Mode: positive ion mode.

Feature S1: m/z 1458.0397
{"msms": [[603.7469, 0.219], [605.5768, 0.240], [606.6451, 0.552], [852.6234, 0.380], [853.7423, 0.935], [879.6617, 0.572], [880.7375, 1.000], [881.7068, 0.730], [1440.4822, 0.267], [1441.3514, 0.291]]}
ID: Best ion formula, uncertain: C81H151O17P2+. This ion alone may not settle the call. Much of the strong signal is not assigned to this ion. Retention time: 68.0 min.

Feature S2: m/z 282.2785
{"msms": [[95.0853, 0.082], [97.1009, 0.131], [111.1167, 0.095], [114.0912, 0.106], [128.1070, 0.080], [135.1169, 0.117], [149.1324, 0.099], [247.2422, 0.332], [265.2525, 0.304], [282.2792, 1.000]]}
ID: A weak lead: FA 18:1 amide, C18H35NO, [M+H]+. Confidence 0.61. Retention time: 69.8 min.
Peak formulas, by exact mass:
- 282.2792 = C18H36NO+ (precursor)
- 265.2525 = C18H33O+ loss of NH3
- 247.2422 = C18H31+ loss of H2O + NH3
- 149.1324 = C11H17+
- 135.1169 = C10H15+
- 128.1070 = C7H14NO+
- 114.0912 = C6H12NO+
- 111.1167 = C8H15+
- 97.1009 = C7H13+
- 95.0853 = C7H11+

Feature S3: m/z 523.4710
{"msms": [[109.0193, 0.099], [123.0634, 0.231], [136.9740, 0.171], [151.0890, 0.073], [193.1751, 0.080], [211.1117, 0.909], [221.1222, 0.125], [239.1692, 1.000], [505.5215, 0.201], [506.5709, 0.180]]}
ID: Composition C33H63O4+; not identified further. A better scan would help confirm this. Retention time: 69.7 min.

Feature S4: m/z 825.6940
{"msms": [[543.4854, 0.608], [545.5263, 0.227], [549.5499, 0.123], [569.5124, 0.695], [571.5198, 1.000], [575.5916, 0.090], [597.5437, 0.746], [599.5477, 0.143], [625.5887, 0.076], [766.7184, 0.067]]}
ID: Composition C51H94NaO6+; not identified further. A better scan would help confirm this. Retention time: 69.7 min.

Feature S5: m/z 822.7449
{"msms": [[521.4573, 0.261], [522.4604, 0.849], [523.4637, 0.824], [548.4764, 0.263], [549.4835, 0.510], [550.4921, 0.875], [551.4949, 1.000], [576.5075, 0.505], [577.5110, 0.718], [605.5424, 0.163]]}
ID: Best ion formula, uncertain: C51H98NO6+. The selected precursor is its M+2 isotope peak. Retention time: 69.6 min.

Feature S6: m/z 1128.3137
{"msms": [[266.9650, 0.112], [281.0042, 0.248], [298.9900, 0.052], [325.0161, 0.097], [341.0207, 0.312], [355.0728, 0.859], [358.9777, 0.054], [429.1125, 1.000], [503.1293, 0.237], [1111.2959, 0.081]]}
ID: Likely siloxane background ion. A better scan would help confirm this. Confidence 0.93. Retention time: 68.9 min.

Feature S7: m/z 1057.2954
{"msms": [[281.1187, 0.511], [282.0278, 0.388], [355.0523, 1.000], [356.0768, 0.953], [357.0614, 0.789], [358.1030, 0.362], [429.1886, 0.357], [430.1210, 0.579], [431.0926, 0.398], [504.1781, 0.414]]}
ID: Likely siloxane background ion. A better scan would help confirm this. Confidence 0.93. Retention time: 68.3 min.

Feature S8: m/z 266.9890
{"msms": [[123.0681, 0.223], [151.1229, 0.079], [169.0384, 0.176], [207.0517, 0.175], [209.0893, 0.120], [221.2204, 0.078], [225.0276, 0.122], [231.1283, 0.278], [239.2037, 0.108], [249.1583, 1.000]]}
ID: Likely inorganic or metal-containing ion. A better scan would help confirm this. Confidence 0.78. Retention time: 68.5 min.

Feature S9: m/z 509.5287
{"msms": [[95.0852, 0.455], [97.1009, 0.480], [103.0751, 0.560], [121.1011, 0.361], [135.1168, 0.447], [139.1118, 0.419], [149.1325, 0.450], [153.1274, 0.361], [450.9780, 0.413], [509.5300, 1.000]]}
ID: Tentatively Methyl Tritriacontanoate, CCCCCCCCCCCCCCCCCCCCCCCCCCCCCCCCC(=O)OC or a related isomer (C34H68O2, [M+H]+). Likely class: Fatty Acyls. Confidence 0.51. Retention time: 68.9 min.
Structure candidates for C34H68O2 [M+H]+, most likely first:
- Methyl Tritriacontanoate, CCCCCCCCCCCCCCCCCCCCCCCCCCCCCCCCC(=O)OC, p=14%
- decyl tetracosanoate, CCCCCCCCCCCCCCCCCCCCCCCC(=O)OCCCCCCCCCC, p=8%
- octyl hexacosanoate, CCCCCCCCCCCCCCCCCCCCCCCCCC(=O)OCCCCCCCC, p=6%
- something else, p=72%
Peak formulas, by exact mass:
- 509.5300 = C34H69O2+ (precursor)
- 153.1274 = C10H17O+
- 149.1325 = C11H17+
- 139.1118 = C9H15O+
- 135.1168 = C10H15+
- 121.1011 = C9H13+
- 103.0751 = C5H11O2+
- 97.1009 = C7H13+
- 95.0852 = C7H11+

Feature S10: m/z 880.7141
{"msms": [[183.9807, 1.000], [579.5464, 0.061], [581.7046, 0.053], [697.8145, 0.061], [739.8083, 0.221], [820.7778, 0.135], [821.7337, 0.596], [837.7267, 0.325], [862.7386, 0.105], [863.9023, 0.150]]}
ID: Composition C50H100NNaO7P+; not identified further. This ion alone may not settle the call. Retention time: 67.8 min.

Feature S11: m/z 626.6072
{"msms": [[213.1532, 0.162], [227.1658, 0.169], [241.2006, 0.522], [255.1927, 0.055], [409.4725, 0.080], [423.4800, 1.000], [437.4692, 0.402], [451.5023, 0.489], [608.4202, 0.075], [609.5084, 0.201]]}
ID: Best ion formula, uncertain: C39H80NO4+. A better scan would help confirm this. Retention time: 68.6 min.

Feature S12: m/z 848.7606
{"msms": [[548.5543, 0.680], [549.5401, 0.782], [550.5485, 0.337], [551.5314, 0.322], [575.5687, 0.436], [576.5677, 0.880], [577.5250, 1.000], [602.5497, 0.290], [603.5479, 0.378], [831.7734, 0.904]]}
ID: Best ion formula, uncertain: C53H100NO6+. The selected precursor is its M+2 isotope peak. Retention time: 69.8 min.

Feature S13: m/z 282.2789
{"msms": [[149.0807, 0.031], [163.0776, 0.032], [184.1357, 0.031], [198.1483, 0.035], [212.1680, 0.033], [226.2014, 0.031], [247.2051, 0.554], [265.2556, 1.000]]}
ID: Best ion formula, uncertain: C18H36NO+. Retention time: 68.8 min.

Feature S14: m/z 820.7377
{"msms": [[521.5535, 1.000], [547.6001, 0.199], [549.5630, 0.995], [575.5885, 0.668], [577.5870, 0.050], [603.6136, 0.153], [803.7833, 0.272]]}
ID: Composition C51H98NO6+; not identified further. A better scan would help confirm this. Retention time: 69.6 min.

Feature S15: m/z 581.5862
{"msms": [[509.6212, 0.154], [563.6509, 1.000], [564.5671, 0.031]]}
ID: Best ion formula, uncertain: C38H77O3+. This ion alone may not settle the call. Retention time: 68.9 min.

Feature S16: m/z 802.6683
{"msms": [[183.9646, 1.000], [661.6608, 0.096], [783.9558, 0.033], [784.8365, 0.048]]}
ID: Probably PC O-38:1, C46H92NO7P, as [M+H]+. A better scan would help confirm this. Confidence 0.77. Retention time: 67.7 min.
Peak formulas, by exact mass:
- 183.9646 = C2H3NO7P+

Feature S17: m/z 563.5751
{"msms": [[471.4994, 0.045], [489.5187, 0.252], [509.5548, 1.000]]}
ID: Best ion formula, uncertain: C38H75O2+. A better scan would help confirm this. Much of the strong signal is not assigned to this ion. Retention time: 68.8 min.

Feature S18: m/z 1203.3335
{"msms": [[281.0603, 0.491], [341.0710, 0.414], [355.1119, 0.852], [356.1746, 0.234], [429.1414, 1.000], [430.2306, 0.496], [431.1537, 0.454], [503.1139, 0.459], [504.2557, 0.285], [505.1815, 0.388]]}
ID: Likely siloxane background ion. A better scan would help confirm this. Confidence 0.93. Retention time: 69.6 min.

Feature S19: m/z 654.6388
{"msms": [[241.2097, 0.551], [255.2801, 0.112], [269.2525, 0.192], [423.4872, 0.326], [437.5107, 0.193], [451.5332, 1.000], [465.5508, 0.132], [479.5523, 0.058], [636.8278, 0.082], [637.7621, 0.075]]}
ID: Best ion formula, uncertain: C41H84NO4+. A better scan would help confirm this. Retention time: 69.7 min.

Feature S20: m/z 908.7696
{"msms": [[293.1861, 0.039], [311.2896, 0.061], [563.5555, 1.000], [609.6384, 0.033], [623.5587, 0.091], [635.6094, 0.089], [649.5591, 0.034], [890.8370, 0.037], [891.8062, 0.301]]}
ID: Best ion formula, uncertain: C58H102NO6+. Retention time: 69.9 min.
Peak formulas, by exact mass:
- 563.5555 = C41H71+

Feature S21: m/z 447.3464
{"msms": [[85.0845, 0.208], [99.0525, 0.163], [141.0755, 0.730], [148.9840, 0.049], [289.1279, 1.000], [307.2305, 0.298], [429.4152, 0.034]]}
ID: Best ion formula, uncertain: C28H47O4+. Much of the strong signal is not assigned to this ion. Retention time: 67.7 min.

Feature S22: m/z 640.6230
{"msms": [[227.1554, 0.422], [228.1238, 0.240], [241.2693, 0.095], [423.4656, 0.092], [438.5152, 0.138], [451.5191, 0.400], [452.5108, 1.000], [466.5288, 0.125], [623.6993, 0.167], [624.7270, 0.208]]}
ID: Best ion formula, uncertain: C40H82NO4+. A better scan would help confirm this. Much of the strong signal is not assigned to this ion. Retention time: 69.2 min.

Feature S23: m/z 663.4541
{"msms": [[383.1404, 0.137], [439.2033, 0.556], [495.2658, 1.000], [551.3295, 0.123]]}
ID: Likely Tris(2,4-di-tert-butylphenyl)phosphate, CC(C)(C)c1ccc(OP(=O)(Oc2ccc(C(C)(C)C)cc2C(C)(C)C)Oc2ccc(C(C)(C)C)cc2C(C)(C)C)c(C(C)(C)C)c1 or a close isomer (C42H63O4P, [M+H]+). Likely class: Organic phosphoric acids and derivatives. Confidence 0.83. Retention time: 68.7 min.
Structure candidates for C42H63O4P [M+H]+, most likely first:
- Tris(2,4-di-tert-butylphenyl)phosphate, CC(C)(C)c1ccc(OP(=O)(Oc2ccc(C(C)(C)C)cc2C(C)(C)C)Oc2ccc(C(C)(C)C)cc2C(C)(C)C)c(C(C)(C)C)c1, p=43%
- tris(3,5-ditert-butylphenyl) phosphate, CC(C)(C)c1cc(OP(=O)(Oc2cc(C(C)(C)C)cc(C(C)(C)C)c2)Oc2cc(C(C)(C)C)cc(C(C)(C)C)c2)cc(C(C)(C)C)c1, p=3%
- something else, p=54%
Peak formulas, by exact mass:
- 551.3295 = C34H48O4P+
- 495.2658 = C30H40O4P+
- 439.2033 = C26H32O4P+
- 383.1404 = C22H24O4P+

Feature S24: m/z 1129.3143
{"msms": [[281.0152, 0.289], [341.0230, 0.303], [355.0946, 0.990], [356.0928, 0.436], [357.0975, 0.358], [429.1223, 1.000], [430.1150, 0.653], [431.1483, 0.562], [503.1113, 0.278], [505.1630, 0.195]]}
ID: Likely siloxane background ion. A better scan would help confirm this. Confidence 0.93. Retention time: 68.9 min.

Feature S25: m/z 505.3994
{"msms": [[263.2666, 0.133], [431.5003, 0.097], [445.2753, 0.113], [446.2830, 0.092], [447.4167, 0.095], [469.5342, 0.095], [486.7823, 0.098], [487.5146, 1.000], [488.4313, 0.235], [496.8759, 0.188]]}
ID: Best ion formula, uncertain: C30H53N2O4+. A better scan would help confirm this. Retention time: 67.9 min.

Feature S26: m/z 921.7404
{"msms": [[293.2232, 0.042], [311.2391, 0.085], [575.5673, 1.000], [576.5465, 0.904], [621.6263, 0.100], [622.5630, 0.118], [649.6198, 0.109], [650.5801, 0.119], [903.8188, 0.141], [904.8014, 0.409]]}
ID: Best ion formula, uncertain: C54H102N2O7P+. This ion alone may not settle the call. Confidence 0.57. Retention time: 69.3 min.
Peak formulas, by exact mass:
- 576.5465 = C34H75NO3P+

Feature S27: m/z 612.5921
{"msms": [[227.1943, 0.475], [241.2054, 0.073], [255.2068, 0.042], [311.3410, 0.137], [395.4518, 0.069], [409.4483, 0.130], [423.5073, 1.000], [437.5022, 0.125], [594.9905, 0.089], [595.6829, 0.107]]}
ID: Best ion formula, uncertain: C38H78NO4+. Much of the strong signal is not assigned to this ion. Retention time: 68.0 min.

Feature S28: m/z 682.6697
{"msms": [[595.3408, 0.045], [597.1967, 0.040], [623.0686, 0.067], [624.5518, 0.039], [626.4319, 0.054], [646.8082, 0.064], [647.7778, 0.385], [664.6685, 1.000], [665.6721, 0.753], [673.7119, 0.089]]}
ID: Best ion formula, uncertain: C43H88NO4+. Retention time: 68.5 min.

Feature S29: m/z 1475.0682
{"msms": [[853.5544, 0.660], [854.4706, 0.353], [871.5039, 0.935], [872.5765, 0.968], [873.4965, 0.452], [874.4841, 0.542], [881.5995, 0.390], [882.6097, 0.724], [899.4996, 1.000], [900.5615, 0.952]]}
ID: Best ion formula, uncertain: C81H154NO17P2+. Much of the strong signal is not assigned to this ion. Retention time: 67.7 min.

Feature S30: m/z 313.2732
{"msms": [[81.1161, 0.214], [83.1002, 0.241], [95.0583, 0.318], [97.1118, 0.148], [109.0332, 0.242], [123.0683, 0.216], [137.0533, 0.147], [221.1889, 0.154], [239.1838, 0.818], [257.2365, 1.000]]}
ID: Best ion formula, uncertain: C19H37O3+. A better scan would help confirm this. Retention time: 68.1 min.

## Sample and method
Organism: Homo sapiens
Acquired on: LTQ Orbitrap Velos
Treatment: MERS-CoV delta4b mutant infection
Material: Calu-3 2B4 cells
Time: 3 hours
Method: lipidomics, positive mode
Study: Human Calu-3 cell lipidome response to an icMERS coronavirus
